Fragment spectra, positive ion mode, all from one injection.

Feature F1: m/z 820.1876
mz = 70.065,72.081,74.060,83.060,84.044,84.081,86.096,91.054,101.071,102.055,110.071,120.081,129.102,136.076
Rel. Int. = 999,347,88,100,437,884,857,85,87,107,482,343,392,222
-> Low-mass fragments fit 136.076 C8H10NO+, 129.102 C6H13N2O+, 120.081 C8H10N+, 110.071 C5H8N3+, 102.055 C4H8NO2+, 101.071 C4H9N2O+, 91.054 C7H7+, 86.096 C5H12N+, 84.081 C5H10N+, 84.044 C4H6NO+, 83.060 C4H7N2+, 74.060 C3H8NO+, 72.081 C4H10N+, 70.065 C4H8N+. RT 6.0 min.

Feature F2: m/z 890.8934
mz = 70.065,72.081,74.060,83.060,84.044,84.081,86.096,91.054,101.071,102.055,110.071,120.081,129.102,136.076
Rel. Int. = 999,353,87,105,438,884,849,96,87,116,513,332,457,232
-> Low-mass fragments fit 136.076 C8H10NO+, 129.102 C6H13N2O+, 120.081 C8H10N+, 110.071 C5H8N3+, 102.055 C4H8NO2+, 101.071 C4H9N2O+, 91.054 C7H7+, 86.096 C5H12N+, 84.081 C5H10N+, 84.044 C4H6NO+, 83.060 C4H7N2+, 74.060 C3H8NO+, 72.081 C4H10N+, 70.065 C4H8N+. RT 6.0 min.

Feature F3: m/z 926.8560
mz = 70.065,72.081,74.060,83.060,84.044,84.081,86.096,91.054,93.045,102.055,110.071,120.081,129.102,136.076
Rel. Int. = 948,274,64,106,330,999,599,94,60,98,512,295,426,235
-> Low-mass fragments fit 136.076 C8H10NO+, 129.102 C6H13N2O+, 120.081 C8H10N+, 110.071 C5H8N3+, 102.055 C4H8NO2+, 93.045 C5H5N2+, 91.054 C7H7+, 86.096 C5H12N+, 84.081 C5H10N+, 84.044 C4H6NO+, 83.060 C4H7N2+, 74.060 C3H8NO+, 72.081 C4H10N+, 70.065 C4H8N+. RT 6.2 min.

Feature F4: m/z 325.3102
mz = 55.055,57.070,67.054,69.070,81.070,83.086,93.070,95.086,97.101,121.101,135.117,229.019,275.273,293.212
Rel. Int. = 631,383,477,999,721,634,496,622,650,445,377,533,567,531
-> Low-mass fragments fit 121.101 C9H13+, 97.101 C7H13+, 95.086 C7H11+, 93.070 C7H9+, 83.086 C6H11+, 81.070 C6H9+, 69.070 C5H9+, 67.054 C5H7+, 57.070 C4H9+, 55.055 C4H7+. RT 7.3 min.

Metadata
Organism: Mus musculus
Acquired on: Q Exactive
Study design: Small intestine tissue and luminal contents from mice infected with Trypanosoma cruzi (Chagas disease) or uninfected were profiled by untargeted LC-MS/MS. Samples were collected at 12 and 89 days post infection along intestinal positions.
Run details: time: 89 days post infection; distance from anus: 50 cm; method: C8 reverse phase, positive mode, Q Exactive ddMS2; material: small intestine tissue; treatment: uninfected control; setting: duodenum; health: healthy
Data set: Mice GIMap Small-Intestine Positive
Accession: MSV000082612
